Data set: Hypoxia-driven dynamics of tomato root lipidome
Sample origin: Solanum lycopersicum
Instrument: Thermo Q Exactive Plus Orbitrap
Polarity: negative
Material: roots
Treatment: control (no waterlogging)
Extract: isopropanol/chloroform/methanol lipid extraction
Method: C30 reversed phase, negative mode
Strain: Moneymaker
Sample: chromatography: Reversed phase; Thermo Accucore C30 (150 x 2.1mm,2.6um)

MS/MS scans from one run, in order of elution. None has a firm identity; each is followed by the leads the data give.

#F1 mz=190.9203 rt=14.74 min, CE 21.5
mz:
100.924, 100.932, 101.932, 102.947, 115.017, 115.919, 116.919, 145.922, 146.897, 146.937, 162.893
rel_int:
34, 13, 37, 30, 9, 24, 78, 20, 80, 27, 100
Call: Likely inorganic or metal-containing ion. (p = 0.80) The spectrum may be mixed.

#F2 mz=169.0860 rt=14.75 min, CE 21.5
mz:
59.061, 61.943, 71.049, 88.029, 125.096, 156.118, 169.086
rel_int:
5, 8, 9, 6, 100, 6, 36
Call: Precursor loses CO2 to 125.096.

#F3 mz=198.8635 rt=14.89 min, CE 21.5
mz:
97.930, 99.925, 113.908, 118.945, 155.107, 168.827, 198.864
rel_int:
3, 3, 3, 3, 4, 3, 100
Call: Likely inorganic or metal-containing ion. (p = 0.65)

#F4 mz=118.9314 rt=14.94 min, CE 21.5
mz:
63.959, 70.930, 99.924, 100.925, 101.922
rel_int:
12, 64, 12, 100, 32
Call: Likely inorganic or metal-containing ion. (p = 0.80) The spectrum may be mixed.

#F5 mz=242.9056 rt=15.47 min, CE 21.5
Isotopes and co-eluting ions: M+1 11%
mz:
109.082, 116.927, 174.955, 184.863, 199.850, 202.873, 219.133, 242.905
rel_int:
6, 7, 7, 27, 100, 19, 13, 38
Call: Likely inorganic or metal-containing ion. (p = 0.80)

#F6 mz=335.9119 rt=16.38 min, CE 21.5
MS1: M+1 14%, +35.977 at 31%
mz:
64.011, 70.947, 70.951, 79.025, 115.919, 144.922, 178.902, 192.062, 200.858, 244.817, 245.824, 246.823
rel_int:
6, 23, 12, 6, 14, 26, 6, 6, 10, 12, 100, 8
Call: Likely inorganic or metal-containing ion. (p = 0.80)

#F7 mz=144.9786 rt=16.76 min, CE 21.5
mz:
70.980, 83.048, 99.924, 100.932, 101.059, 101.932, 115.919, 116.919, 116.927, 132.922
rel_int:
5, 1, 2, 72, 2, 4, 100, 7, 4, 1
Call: Likely inorganic or metal-containing ion. (p = 0.80) The spectrum may be mixed.

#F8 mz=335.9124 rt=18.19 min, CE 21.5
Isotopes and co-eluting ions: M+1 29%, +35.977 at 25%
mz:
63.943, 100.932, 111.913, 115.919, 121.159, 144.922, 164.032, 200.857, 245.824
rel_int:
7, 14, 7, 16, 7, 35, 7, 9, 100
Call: Likely inorganic or metal-containing ion. (p = 0.80)

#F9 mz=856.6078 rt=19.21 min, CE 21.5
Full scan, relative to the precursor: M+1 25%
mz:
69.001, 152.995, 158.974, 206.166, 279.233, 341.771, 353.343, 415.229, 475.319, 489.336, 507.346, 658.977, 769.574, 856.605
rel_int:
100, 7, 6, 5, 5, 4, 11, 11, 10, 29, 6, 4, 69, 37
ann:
-, C3H6O5P-, -, -, C18H31O2-, -, C23H45O2-, C28H31O3-, C25H48O6P-, C26H50O6P-, C26H52O7P-, -, C44H82O8P-, precursor
Call: Ion formula C47H87NO10P-; adduct and structure open. Likely class: Glycerophospholipids. (p = 0.98)

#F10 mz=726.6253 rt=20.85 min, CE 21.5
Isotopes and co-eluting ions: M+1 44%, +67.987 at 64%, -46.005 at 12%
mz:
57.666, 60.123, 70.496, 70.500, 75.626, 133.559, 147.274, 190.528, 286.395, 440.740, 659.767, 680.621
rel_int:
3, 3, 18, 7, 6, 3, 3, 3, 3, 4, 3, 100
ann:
-, -, -, -, -, -, -, -, -, -, -, C42H82NO5-
Call: Ion formula C43H84NO7-; adduct and structure open. Likely class: Sphingolipids. (p = 0.97)

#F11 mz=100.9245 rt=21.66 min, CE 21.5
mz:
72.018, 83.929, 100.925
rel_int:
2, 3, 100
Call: Likely inorganic or metal-containing ion. A better scan would help confirm this. (p = 0.78) The spectrum may be mixed.

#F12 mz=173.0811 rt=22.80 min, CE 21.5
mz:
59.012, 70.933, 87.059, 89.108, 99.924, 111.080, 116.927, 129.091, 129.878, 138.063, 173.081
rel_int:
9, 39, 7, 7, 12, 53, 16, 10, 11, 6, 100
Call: Precursor loses CO2 to 129.091.

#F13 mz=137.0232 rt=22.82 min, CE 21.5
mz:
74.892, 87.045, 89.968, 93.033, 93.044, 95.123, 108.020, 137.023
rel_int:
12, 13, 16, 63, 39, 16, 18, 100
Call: Precursor loses CO2 to 93.033. The spectrum may be mixed.

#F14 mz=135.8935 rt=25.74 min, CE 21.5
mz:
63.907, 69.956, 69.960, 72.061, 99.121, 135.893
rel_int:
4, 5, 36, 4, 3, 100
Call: Likely inorganic or metal-containing ion. (p = 0.65)

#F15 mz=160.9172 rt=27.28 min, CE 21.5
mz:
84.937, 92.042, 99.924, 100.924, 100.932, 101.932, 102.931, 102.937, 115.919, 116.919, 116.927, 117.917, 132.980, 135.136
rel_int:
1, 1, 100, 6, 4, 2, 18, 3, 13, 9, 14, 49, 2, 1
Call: Likely inorganic or metal-containing ion. (p = 0.80) The spectrum may be mixed.

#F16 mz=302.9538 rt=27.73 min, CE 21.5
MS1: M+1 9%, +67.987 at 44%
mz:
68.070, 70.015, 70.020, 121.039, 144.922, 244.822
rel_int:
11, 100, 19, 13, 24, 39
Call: Likely inorganic or metal-containing ion. A better scan would help confirm this. (p = 0.78)

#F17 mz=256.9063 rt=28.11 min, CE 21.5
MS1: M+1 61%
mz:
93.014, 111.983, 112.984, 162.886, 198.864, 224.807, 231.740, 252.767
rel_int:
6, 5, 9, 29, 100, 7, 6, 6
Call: Likely inorganic or metal-containing ion. (p = 0.65)

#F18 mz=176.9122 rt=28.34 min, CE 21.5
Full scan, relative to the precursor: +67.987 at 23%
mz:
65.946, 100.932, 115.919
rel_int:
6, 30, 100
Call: Likely inorganic or metal-containing ion. A better scan would help confirm this. (p = 0.78)

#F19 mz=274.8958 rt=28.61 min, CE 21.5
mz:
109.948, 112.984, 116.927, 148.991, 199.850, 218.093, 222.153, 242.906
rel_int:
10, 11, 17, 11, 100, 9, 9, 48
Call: Likely inorganic or metal-containing ion. (p = 0.80)

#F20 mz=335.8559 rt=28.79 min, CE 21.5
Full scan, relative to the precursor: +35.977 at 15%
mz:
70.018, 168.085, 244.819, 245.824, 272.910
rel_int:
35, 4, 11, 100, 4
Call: Likely inorganic or metal-containing ion. (p = 0.65)

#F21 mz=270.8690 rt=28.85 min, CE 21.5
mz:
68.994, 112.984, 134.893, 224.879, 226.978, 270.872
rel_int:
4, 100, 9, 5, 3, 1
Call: Likely inorganic or metal-containing ion. (p = 0.80) The spectrum may be mixed.

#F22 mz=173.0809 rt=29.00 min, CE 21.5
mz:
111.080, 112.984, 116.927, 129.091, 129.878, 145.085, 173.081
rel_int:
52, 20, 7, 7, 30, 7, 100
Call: Not annotated. The spectrum may be mixed.

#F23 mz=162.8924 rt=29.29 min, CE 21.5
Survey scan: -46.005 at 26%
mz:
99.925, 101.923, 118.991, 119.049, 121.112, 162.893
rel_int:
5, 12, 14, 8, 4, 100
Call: Likely inorganic or metal-containing ion. A better scan would help confirm this. (p = 0.78)

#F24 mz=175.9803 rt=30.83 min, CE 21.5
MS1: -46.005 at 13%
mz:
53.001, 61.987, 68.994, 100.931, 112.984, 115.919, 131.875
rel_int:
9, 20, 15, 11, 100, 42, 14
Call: Likely inorganic or metal-containing ion. (p = 0.80)

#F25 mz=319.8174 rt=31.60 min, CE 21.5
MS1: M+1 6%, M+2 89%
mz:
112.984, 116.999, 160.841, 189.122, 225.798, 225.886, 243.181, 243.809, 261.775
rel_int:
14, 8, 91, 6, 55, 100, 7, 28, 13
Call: Likely inorganic or metal-containing ion. (p = 0.80)

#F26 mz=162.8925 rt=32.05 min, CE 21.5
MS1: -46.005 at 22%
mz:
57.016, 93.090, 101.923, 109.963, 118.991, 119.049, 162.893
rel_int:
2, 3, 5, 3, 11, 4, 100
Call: Likely inorganic or metal-containing ion. A better scan would help confirm this. (p = 0.78)

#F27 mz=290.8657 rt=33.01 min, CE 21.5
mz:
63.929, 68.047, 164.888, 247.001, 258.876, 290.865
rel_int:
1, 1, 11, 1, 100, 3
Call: Likely inorganic or metal-containing ion. (p = 0.65)

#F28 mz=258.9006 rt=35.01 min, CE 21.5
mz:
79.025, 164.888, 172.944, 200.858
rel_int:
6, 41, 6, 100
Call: Likely inorganic or metal-containing ion. (p = 0.65)

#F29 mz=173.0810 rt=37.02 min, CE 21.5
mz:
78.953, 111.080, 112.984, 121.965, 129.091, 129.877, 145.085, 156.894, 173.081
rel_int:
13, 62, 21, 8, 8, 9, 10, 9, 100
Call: Precursor loses CO to 145.085, CO2 to 129.091.

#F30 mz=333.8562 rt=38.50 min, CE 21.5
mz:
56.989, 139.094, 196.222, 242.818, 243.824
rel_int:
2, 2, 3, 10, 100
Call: Likely inorganic or metal-containing ion. (p = 0.65)

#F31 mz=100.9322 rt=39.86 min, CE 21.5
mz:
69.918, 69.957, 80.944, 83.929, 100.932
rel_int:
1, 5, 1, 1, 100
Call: Likely inorganic or metal-containing ion. (p = 0.65)
